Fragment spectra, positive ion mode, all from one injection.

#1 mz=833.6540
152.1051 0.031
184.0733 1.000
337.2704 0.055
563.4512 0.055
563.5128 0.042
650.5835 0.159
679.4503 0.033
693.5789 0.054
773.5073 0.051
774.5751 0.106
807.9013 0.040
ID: Tentatively the lipid SM 44:6;O2 (C49H89N2O6P, [M+H]+). Estimated probability 0.59. Observed at 413 s.
Annotated peaks: m/z 184.0733 C5H15NO4P+ | m/z 563.4512 C30H64N2O5P+ | m/z 774.5751 C46H81NO6P+

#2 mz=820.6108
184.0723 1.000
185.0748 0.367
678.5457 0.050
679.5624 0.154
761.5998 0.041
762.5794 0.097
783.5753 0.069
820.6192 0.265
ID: Tentatively the lipid PC 36:1;O2 (C44H86NO10P, [M+H]+). Estimated probability 0.69. Observed at 393 s.
Annotated peaks: m/z 184.0723 C5H15NO4P+ | m/z 678.5457 C37H77NO7P+ | m/z 679.5624 C38H80O7P+

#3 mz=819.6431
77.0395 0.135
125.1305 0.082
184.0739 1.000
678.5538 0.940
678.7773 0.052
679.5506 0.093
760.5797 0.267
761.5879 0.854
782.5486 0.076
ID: Tentatively the lipid SM 43:6;O2 (C48H87N2O6P, [M+H]+). Estimated probability 0.63. Observed at 395 s.
Annotated peaks: m/z 77.0395 C6H5+ | m/z 184.0739 C5H15NO4P+ | m/z 679.5506 C40H76N2O4P+ | m/z 760.5797 C46H81O6P+• | m/z 761.5879 C46H82O6P+

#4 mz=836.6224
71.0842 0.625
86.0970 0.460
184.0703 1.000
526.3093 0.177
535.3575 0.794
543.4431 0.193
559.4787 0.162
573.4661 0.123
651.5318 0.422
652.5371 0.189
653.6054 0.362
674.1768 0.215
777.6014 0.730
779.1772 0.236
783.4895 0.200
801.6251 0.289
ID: Tentative composition C48H87NO8P+. Class: Glycerophospholipids. Estimated probability 0.81. Observed at 416 s.
Annotated peaks: m/z 86.0970 C5H12N+ | m/z 535.3575 C31H52O5P+ | m/z 543.4431 C35H59O4+ | m/z 653.6054 C41H81O5+ | m/z 777.6014 C46H84NO6P+•

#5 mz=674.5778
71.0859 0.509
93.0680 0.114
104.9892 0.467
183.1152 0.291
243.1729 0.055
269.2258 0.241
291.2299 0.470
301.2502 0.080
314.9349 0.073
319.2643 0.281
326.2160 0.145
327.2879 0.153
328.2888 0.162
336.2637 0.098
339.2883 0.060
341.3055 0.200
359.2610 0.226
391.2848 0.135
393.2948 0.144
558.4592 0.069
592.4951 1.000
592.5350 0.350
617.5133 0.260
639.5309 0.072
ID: Tentative composition C42H76NO5+. This scan alone may not settle the call. Estimated probability 0.78. Observed at 414 s.
Annotated peaks: m/z 71.0859 C5H11+ | m/z 243.1729 C17H23O+ | m/z 269.2258 C20H29+ | m/z 291.2299 C19H31O2+ | m/z 301.2502 C21H33O+ | m/z 319.2643 C21H35O2+ | m/z 327.2879 C20H39O3+ | m/z 339.2883 C21H39O3+ | m/z 341.3055 C21H41O3+ | m/z 359.2610 C26H33N+• | m/z 391.2848 C24H39O4+ | m/z 592.4951 C36H66NO5+ | m/z 617.5133 C39H69O5+ | m/z 639.5309 C42H71O4+

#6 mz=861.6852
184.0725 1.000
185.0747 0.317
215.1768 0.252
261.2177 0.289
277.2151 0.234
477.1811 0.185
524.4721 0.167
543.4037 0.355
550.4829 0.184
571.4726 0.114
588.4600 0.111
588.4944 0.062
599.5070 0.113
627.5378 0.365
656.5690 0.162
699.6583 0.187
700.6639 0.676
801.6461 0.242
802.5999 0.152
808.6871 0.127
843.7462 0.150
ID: Tentative composition C49H95N2NaO6P+. Another ion of the same compound would help confirm this. Estimated probability 0.57. Observed at 426 s.
Annotated peaks: m/z 801.6461 C48H91NaO5P+

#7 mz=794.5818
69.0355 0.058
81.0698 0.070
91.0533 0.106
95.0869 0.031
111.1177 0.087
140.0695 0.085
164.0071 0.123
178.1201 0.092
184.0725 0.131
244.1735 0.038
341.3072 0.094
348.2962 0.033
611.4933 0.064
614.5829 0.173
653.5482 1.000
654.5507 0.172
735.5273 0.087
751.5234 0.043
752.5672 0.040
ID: Small ions: 111.1177 C8H15+, 81.0698 C6H9+. Formula: undetermined. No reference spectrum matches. Observed at 409 s.

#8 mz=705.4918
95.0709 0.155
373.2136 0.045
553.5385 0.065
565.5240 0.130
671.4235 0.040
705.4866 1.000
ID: Tentative composition C43H70KO5+. Another ion of the same compound would help confirm this. Observed at 402 s.

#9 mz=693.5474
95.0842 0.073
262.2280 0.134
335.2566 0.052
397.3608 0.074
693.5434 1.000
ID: Tentative composition C43H74NaO5+. Observed at 423 s.

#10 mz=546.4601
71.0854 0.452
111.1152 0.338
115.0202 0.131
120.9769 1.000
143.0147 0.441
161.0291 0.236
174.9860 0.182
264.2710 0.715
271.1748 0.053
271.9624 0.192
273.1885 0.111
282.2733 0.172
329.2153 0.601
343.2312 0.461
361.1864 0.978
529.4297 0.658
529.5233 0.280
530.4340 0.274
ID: Precursor loses NH3 to 529.4297. Small ions: 71.0854 C5H11+. Formula: undetermined. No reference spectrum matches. Observed at 404 s.

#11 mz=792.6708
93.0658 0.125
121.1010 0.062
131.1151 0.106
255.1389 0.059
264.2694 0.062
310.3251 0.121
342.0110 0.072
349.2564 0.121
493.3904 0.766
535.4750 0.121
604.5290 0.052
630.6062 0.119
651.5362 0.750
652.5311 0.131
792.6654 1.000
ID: Tentative composition C48H88NO7+. The selected precursor is its M+2 isotope peak. Observed at 422 s.

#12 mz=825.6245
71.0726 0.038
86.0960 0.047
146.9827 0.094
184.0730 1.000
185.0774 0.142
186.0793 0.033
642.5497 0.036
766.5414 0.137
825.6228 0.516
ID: Tentative composition C47H87NO8P+. Observed at 413 s.

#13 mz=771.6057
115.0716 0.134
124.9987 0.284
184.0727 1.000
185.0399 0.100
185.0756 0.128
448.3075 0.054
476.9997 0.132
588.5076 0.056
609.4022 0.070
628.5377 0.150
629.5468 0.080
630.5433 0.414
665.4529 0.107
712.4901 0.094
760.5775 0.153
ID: Likely formula C43H83N2O7P ([M+H]+, ion C43H84N2O7P+). Estimated probability 0.77. Observed at 394 s.
Annotated peaks: m/z 184.0727 C5H15NO4P+ | m/z 630.5433 C40H72NO4+

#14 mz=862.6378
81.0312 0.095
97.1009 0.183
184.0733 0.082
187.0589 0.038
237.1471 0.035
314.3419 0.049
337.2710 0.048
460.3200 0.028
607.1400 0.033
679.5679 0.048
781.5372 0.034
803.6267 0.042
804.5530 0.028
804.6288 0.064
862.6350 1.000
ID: Tentatively the lipid PC 42:6 (C50H88NO8P, [M+H]+). Estimated probability 0.51. Observed at 414 s.
Annotated peaks: m/z 97.1009 C7H13+ | m/z 184.0733 C5H15NO4P+ | m/z 187.0589 C8H11O5+ | m/z 237.1471 C14H21O3+ | m/z 314.3419 C20H44NO+ | m/z 804.5530 C46H79NO8P+ | m/z 862.6350 C50H89NO8P+ (precursor)

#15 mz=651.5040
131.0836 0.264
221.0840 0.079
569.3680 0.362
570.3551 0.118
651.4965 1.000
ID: Tentative composition C40H68NaO5+. Another ion of the same compound would help confirm this. Observed at 403 s.

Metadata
Instrument: 6560 Q-TOF LC/MS
Study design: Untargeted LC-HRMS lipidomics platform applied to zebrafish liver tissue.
This injection: run type: pooled QC
Title: Lipidomics of zebrafish liver tissues
Accession: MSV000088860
